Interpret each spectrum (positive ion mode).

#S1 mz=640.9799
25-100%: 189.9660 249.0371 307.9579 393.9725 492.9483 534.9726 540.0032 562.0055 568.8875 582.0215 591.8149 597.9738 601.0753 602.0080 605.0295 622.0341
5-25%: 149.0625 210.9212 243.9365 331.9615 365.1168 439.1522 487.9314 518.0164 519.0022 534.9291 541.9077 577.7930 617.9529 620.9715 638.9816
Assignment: Neutral losses: HF to 620.9715, HNCO to 597.9738. Retention time: 139 s.

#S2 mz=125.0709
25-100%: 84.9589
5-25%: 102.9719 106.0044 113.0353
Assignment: Best ion formula, uncertain: C6H9N2O+. Retention time: 200 s.

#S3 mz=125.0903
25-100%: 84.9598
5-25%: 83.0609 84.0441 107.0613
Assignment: Best ion formula, uncertain: C6H10N3+. The selected precursor is its M+1 isotope peak. Retention time: 343 s.

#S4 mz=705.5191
25-100%: 184.0739 [C5H15NO4P+] 563.5003
5-25%: 185.0760 564.5142 [C32H71NO4P+] 566.5519 [C36H72NO3+] 703.5732
0-5%: 644.0146
Assignment: Best ion formula, uncertain: C37H74N2O8P+. Retention time: 408 s.

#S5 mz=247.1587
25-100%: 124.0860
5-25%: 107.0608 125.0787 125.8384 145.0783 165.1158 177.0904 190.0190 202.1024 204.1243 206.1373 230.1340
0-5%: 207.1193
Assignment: Candidate ion formulas, none certain: C10H23N4OS+ 0.13. Retention time: 493 s.

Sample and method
Mass spectrometer: impact
Study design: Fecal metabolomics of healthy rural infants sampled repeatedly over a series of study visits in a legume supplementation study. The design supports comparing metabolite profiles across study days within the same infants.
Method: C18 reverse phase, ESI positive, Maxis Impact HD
Run type: blank
Project: Malawi Legume Study
Accession: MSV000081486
